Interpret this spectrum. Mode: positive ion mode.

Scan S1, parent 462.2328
84.0798 17 C5H10N+
86.0985 44
87.0547 17 C3H7N2O+
97.0285 16 C5H5O2+
112.0866 27 C5H10N3+
130.0467 20 C3H9NNaO3+
138.0532 24 C5H9NNaO2+
164.1047 16 C8H15NNaO+
198.0844 19
212.1250 20
214.0390 19
230.1381 41
231.1415 20
237.1227 26 C12H17N2O3+
245.0742 20 C7H14N2NaO6+
334.1750 56
417.2136 34
462.2340 100 C20H33N5NaO6+ (precursor)
Interpretation: Likely formula C20H33N5O6 ([M+Na]+, ion C20H33N5NaO6+). This ion alone may not settle the call. Eluted at 77 s.

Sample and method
Organism: Gardnerella vaginalis
Instrument: maXis
Preparation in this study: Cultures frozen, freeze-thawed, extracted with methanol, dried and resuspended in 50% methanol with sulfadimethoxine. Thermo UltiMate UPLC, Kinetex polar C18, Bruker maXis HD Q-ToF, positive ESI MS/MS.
Run details: strain: Gardnerella vaginalis JCP8108; time: 72 h anaerobic incubation; material: bacterial culture; medium: reinforced clostridial medium with bile salts; extract: methanol; method: polar C18 reverse phase, positive ESI, maXis Q-ToF
Study: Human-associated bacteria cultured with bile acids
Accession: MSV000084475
